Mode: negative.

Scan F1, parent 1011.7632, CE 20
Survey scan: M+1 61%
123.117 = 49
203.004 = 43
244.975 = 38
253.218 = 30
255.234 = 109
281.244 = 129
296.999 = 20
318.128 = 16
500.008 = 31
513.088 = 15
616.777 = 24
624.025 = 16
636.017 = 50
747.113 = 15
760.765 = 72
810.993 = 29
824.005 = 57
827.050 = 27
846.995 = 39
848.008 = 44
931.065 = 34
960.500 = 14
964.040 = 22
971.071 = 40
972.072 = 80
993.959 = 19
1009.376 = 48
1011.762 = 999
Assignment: Ion formula probably C58H108O11P-. Observed at 16.2 min.

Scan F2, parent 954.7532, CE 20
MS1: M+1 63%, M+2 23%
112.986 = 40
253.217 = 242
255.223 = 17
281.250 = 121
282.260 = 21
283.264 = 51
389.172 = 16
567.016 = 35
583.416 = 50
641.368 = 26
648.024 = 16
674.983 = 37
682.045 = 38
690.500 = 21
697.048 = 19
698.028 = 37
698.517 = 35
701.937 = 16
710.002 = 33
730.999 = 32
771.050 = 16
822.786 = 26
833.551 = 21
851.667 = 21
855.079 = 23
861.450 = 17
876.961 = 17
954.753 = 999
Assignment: Ion formula probably C55H105NO9P-. Observed at 16.3 min.

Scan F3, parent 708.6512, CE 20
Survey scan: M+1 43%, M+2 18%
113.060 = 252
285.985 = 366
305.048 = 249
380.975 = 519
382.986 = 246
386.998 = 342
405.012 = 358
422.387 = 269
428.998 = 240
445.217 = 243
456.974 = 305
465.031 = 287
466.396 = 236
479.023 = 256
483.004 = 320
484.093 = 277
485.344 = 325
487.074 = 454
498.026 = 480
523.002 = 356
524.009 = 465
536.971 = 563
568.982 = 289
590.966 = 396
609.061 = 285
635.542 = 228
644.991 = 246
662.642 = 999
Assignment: Likely the lipid Cer 43:1;O2 (C43H85NO3, [M+HCOO]-). Much of the strong signal is not assigned to this ion. Observed at 16.3 min.

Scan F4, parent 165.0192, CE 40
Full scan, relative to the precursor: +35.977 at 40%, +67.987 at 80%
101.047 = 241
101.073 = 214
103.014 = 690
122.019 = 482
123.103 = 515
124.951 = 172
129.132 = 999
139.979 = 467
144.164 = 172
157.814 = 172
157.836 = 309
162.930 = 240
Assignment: Ion formula probably C8H5O4-. Much of the strong signal is not assigned to this ion. Observed at 16.5 min.

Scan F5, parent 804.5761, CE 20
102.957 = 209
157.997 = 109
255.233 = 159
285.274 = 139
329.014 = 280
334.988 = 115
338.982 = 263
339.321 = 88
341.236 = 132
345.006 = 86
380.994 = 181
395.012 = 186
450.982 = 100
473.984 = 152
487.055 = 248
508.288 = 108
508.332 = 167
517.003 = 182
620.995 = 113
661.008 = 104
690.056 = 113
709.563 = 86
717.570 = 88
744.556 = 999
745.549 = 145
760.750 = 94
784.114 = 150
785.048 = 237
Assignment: Composition C43H83NO10P-; not identified further. The spectrum may be mixed. Observed at 16.5 min.

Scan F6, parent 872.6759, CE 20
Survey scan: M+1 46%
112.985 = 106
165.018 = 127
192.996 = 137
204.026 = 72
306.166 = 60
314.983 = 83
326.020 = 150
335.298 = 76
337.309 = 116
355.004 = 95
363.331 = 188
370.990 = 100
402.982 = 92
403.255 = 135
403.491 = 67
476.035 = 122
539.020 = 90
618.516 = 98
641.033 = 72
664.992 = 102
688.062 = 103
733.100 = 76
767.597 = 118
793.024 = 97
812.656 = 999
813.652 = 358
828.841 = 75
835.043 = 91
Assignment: Ion formula probably C49H95NO9P-. Observed at 16.6 min.

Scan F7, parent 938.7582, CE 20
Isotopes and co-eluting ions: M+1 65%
149.997 = 39 [C3H5NO4P-]
168.989 = 41 [C3H6O6P-]
195.005 = 52 [C5H8O6P-]
237.300 = 23
253.216 = 27 [C16H29O2-]
281.247 = 240 [C18H33O2-]
355.013 = 27
378.233 = 37
432.008 = 25
447.056 = 30
534.983 = 28
546.062 = 23
578.991 = 30
635.037 = 30
643.015 = 41
664.048 = 22
674.513 = 25 [C37H73NO7P-]
675.019 = 33
707.983 = 33
767.387 = 32
775.022 = 23
792.990 = 20
799.056 = 23
834.094 = 31
839.026 = 20
898.989 = 22
899.050 = 20
938.757 = 999 [C55H105NO8P- (precursor)]
Assignment: Ion formula probably C55H105NO8P-. Observed at 16.6 min.

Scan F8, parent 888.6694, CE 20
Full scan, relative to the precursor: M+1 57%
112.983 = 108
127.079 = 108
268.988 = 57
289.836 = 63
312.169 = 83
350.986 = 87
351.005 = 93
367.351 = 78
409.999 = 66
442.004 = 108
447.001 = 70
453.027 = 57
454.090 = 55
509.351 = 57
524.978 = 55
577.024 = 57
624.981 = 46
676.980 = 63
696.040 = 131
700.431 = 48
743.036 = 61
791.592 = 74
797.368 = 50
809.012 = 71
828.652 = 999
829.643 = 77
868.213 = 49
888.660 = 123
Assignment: Composition C49H95NO10P-; not identified further. Observed at 16.6 min.

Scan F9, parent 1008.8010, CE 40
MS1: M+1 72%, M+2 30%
200.994 = 83
206.019 = 34
281.248 = 999 [C18H33O2-]
282.246 = 55
283.265 = 237
307.262 = 85
383.004 = 55
413.013 = 37
416.994 = 31
454.967 = 32
460.279 = 62
488.989 = 35
497.986 = 36
592.957 = 36
598.953 = 60
628.011 = 47
645.971 = 39
661.955 = 30
725.053 = 60
726.065 = 34
758.952 = 56
772.984 = 44
784.061 = 45
805.010 = 43
811.024 = 32
991.056 = 40
1008.799 = 188 [C59H111NO9P- (precursor)]
Assignment: Ion formula probably C59H111NO9P-. Observed at 16.7 min.

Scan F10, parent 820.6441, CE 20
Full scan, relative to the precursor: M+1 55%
130.986 = 153 [C3HNO5-•]
283.262 = 60
287.027 = 116
292.996 = 84
296.991 = 87
309.276 = 68
311.296 = 290 [C20H39O2-]
465.005 = 59
466.325 = 80
468.973 = 85
480.060 = 76
499.035 = 69
516.983 = 68
539.011 = 55
635.003 = 66
637.003 = 76
658.988 = 55
680.996 = 56
683.061 = 83
692.959 = 60
693.050 = 87
700.960 = 60
760.622 = 999 [C43H87NO7P- loss of C2H4O2]
761.569 = 81 [C42H82O9P- loss of C3H9N]
761.621 = 256
783.078 = 90
801.033 = 117
801.073 = 74
Assignment: A weak lead: PE O-38:0, C43H88NO7P, [M+CH3COO]-. Observed at 16.7 min.

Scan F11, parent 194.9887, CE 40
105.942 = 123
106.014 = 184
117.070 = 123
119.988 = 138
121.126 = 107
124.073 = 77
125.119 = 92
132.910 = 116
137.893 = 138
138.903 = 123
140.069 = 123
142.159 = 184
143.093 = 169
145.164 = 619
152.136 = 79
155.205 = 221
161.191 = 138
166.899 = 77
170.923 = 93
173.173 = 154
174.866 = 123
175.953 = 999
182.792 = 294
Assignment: No annotation. Observed at 16.8 min.

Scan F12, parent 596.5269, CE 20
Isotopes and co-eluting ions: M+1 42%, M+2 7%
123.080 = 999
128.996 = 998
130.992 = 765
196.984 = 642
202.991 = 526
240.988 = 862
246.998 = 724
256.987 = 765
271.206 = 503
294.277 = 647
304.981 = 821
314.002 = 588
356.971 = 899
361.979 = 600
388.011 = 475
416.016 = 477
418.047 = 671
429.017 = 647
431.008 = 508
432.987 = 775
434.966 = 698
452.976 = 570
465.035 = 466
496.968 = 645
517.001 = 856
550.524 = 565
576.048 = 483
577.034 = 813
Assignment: Ion formula probably C36H70NO5-. This scan alone may not settle the call. Much of the strong signal is not assigned to this ion. Observed at 16.8 min.

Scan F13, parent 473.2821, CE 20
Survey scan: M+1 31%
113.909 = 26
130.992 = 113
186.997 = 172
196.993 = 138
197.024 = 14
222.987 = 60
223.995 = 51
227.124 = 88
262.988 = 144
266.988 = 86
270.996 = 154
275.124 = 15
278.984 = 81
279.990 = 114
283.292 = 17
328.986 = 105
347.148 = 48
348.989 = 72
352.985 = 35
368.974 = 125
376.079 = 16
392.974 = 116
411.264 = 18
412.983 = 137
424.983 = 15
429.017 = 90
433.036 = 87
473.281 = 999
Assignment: Ion formula probably C28H42O4P-. This spectrum alone may not be enough to confirm it. Observed at 16.8 min.

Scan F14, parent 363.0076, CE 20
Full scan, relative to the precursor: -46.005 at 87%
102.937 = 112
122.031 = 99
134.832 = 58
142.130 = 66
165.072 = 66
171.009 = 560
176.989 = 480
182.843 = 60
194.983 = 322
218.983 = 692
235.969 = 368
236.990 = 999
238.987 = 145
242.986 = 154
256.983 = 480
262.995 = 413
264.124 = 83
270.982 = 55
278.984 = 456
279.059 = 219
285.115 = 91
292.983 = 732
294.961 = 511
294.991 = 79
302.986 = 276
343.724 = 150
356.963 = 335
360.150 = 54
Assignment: Neutral losses: C2H4O2 to 302.986. Observed at 17.0 min.

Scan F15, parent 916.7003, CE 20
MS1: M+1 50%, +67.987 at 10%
117.016 = 77
185.078 = 65
238.979 = 106
265.152 = 67
281.250 = 226
346.973 = 64
365.343 = 68
367.210 = 80
390.254 = 106
455.997 = 114
558.015 = 76
569.017 = 104
605.961 = 59
609.026 = 69
612.951 = 82
665.073 = 106
673.030 = 115
695.954 = 62
716.987 = 60
793.016 = 84
793.048 = 82
832.017 = 118
856.678 = 999 [C49H95NO8P- loss of C2H4O2]
857.685 = 422
857.795 = 58
879.002 = 57
897.006 = 70
916.692 = 162 [C51H99NO10P- (precursor)]
Assignment: Likely the lipid PE 44:1 (C49H96NO8P, [M+CH3COO]-). Observed at 17.0 min.

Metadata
Mass spectrometer: Agilent 6560 Ion Mobility
Sample: method: negative mode, DDA, reversed phase lipidomics; run type: pooled QC; material: Kidney; chromatography: Reversed phase; Thermo Hypersil GOLD aQ (100 x 2.1mm,1.9um)
Title: Hypertonic stress promotes intracellular lipid accumulation via glutamine anaplerosis
